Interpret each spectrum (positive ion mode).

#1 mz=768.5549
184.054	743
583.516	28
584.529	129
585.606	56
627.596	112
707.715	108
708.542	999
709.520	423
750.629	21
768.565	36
Best ion formula, uncertain: C43H79NO8P+. This scan alone may not settle the call. It comes off at 17.8 min.

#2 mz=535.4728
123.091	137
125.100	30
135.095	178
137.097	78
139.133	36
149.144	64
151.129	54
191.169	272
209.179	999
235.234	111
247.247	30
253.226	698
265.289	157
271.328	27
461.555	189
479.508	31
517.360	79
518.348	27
Best ion formula, uncertain: C34H63O4+. This scan alone may not settle the call. It comes off at 18.0 min.

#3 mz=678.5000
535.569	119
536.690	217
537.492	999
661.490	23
Best ion formula, uncertain: C36H71NO8P+. What was isolated is the M+2 isotope of that ion. It comes off at 18.1 min.

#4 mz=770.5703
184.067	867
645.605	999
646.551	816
Best ion formula, uncertain: C43H81NO8P+. It comes off at 18.1 min.

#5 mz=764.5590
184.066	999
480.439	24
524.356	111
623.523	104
C44H79NO7P+; most likely C44H78NO7P as [M+H]+. No structure assigned. It comes off at 18.3 min.

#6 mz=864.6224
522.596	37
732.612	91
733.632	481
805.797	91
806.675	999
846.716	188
Best ion formula, uncertain: C46H88NO13+. What was isolated is the M+2 isotope of that ion. It comes off at 18.4 min.

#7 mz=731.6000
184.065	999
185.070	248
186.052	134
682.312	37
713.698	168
A weak lead: SM 36:2;O2, C41H81N2O6P, [M+H]+. What was isolated is the M+2 isotope of that ion. It comes off at 18.6 min.

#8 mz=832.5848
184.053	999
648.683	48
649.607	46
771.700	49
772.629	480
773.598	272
Best ion formula, uncertain: C48H83NO8P+. This scan alone may not settle the call. It comes off at 18.7 min.

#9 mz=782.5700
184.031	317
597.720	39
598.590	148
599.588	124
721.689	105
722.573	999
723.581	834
Best ion formula, uncertain: C44H81NO8P+. This scan alone may not settle the call. It comes off at 19.0 min.

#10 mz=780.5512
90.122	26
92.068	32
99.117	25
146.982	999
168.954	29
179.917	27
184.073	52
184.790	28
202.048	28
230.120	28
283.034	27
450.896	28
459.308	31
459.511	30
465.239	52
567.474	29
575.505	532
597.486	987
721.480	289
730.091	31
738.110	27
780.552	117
C42H80NNaO8P+; most likely C42H80NO8P as [M+Na]+. No structure assigned. Class: Glycerophospholipids. It comes off at 19.0 min.
Assigned peaks: 780.552 C42H80NNaO8P+ precursor | 721.480 C39H71NaO8P+ (C3H9N lost) | 465.239 C23H39NaO6P+ | 146.982 C2H5NaO4P+

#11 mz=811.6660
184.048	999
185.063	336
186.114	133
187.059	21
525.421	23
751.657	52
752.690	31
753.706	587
Best ion formula, uncertain: C47H92N2O6P+. This scan alone may not settle the call. It comes off at 19.3 min.

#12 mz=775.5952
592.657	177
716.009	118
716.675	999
Best ion formula, uncertain: C42H84N2O8P+. Some main peaks are unassigned, so the spectrum may be mixed. It comes off at 19.3 min.

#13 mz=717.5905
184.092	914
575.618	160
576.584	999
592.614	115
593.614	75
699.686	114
Best ion formula, uncertain: C40H82N2O6P+. This scan alone may not settle the call. It comes off at 19.4 min.

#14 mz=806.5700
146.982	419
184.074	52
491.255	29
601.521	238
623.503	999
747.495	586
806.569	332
Likely the lipid PC 36:3 (C44H82NO8P, [M+Na]+). It comes off at 19.5 min.
Assigned peaks: 806.569 C44H82NNaO8P+ precursor | 747.495 C41H73NaO8P+ (C3H9N lost) | 146.982 C2H5NaO4P+

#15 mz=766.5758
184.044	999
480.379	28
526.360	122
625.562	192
Best ion formula, uncertain: C44H81NO7P+. Class: Glycerophospholipids. This scan alone may not settle the call. It comes off at 19.6 min.

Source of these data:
Organism: Homo sapiens
Acquired on: LTQ Velos ETD
Material: blood plasma
Method: LC-MS/MS lipidomics, positive mode
Dataset: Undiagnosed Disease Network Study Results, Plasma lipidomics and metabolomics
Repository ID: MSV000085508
